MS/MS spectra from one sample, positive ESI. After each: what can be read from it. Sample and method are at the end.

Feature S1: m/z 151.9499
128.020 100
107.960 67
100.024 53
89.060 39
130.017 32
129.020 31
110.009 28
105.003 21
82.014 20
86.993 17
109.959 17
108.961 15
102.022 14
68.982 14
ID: Mass differences fit CO2 to 107.960. Retention 15 s.

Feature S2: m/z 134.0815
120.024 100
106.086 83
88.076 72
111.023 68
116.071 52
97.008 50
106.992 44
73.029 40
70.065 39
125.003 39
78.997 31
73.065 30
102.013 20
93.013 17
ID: Likely formula C5H11NO3 ([M+H]+, ion C5H12NO3+). Retention 19 s.

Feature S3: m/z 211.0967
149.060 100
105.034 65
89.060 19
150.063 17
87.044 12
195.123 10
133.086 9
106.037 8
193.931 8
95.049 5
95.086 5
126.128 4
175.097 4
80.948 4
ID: Tentatively 2-(2-Hydroxyethoxy)ethyl benzoate, O=C(OCCOCCO)c1ccccc1 (C11H14O4, [M+H]+). Class: Benzene and substituted derivatives. This scan alone may not settle the call. Retention 175 s.
Candidates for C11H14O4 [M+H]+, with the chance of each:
  2-(2-Hydroxyethoxy)ethyl benzoate, O=C(OCCOCCO)c1ccccc1, p=58%
  something else, p=42%
Peak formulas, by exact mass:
  87.044: C4H7O2+
  89.060: C4H9O2+
  95.049: C6H7O+
  95.086: C7H11+
  105.034: C7H5O+
  149.060: C9H9O2+

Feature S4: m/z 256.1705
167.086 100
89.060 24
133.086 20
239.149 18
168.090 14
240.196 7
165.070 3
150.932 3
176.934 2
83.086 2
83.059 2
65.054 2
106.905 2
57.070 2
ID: Ion formula C17H22NO+; adduct and structure open. Class: Benzene and substituted derivatives. This scan alone may not settle the call. Retention 217 s.
Peak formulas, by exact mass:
  167.086: C13H11+

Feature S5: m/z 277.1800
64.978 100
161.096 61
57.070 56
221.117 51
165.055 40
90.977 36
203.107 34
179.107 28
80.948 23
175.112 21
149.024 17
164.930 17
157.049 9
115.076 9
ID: Likely formula C17H24O3 ([M+H]+, ion C17H25O3+). Retention 330 s.
Peak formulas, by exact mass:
  57.070: C4H9+
  115.076: C6H11O2+
  149.024: C8H5O3+
  161.096: C11H13O+
  165.055: C9H9O3+
  175.112: C12H15O+
  179.107: C11H15O2+
  203.107: C13H15O2+
  221.117: C13H17O3+

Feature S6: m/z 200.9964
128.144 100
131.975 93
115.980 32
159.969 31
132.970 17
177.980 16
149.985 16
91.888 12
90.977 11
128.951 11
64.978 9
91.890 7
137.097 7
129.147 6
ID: Likely inorganic or metal-containing ion. Retention 360 s.

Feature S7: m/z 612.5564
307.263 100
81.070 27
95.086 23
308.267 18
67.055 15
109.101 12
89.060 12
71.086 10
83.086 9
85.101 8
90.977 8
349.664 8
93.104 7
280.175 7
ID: Best ion formula, uncertain: C37H74NO5+. Retention 426 s.
Peak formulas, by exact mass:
  67.055: C5H7+
  71.086: C5H11+
  81.070: C6H9+
  83.086: C6H11+
  85.101: C6H13+
  95.086: C7H11+
  109.101: C8H13+
  307.263: C20H35O2+

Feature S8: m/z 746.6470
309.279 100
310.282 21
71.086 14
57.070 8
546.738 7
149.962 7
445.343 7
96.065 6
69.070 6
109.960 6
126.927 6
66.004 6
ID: Low-mass fragments fit 71.086 C5H11+, 69.070 C5H9+, 57.070 C4H9+. Retention 430 s.

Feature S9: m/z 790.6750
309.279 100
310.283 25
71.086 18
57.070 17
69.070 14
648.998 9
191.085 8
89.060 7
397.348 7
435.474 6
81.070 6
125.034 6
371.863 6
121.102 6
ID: Low-mass fragments fit 121.102 C9H13+, 89.060 C4H9O2+, 81.070 C6H9+, 71.086 C5H11+, 69.070 C5H9+, 57.070 C4H9+. Retention 440 s.

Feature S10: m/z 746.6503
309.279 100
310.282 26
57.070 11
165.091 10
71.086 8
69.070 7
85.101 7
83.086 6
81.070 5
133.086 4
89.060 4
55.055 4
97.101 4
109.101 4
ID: Tentative formulas, best first: C43H88NO8+ (score 0.73, explains 79%). Under C43H88NO8+: fragments: 309.279 C20H37O2+, 165.091 C10H13O2+, 85.101 C6H13+, 83.086 C6H11+, 81.070 C6H9+, 71.086 C5H11+, 69.070 C5H9+, 57.070 C4H9+. Retention 451 s.

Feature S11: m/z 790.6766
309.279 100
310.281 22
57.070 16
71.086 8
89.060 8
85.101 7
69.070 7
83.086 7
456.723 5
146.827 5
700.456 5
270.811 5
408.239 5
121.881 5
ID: Low-mass fragments fit 89.060 C4H9O2+, 85.101 C6H13+, 83.086 C6H11+, 71.086 C5H11+, 69.070 C5H9+, 57.070 C4H9+. Retention 463 s.

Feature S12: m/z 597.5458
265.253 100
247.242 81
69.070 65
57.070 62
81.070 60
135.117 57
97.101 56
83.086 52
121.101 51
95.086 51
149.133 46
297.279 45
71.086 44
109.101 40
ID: Likely formula C37H72O5 ([M+H]+, ion C37H73O5+). Class: Fatty Acyls. Retention 473 s.
Candidates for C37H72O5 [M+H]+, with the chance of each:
  (18-methoxy-18-oxooctadecan-7-yl) 12-hydroxyoctadecanoate, CCCCCCC(O)CCCCCCCCCCC(=O)OC(CCCCCC)CCCCCCCCCCC(=O)OC, p=26%
  something else, p=74%
Peak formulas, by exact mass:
  57.070: C4H9+
  69.070: C5H9+
  71.086: C5H11+
  81.070: C6H9+
  83.086: C6H11+
  95.086: C7H11+
  97.101: C7H13+
  109.101: C8H13+
  121.101: C9H13+
  135.117: C10H15+
  149.133: C11H17+
  247.242: C18H31+
  265.253: C18H33O+
  297.279: C19H37O2+

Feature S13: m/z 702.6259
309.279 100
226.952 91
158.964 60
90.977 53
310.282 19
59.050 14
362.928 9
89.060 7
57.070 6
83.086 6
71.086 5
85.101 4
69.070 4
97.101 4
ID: Low-mass fragments fit 89.060 C4H9O2+, 83.086 C6H11+, 71.086 C5H11+, 59.050 C3H7O+, 57.070 C4H9+. Retention 493 s.

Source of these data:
Instrument: Q Exactive
Study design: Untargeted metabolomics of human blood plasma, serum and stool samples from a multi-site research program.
Sample metadata: run type: blank
Title: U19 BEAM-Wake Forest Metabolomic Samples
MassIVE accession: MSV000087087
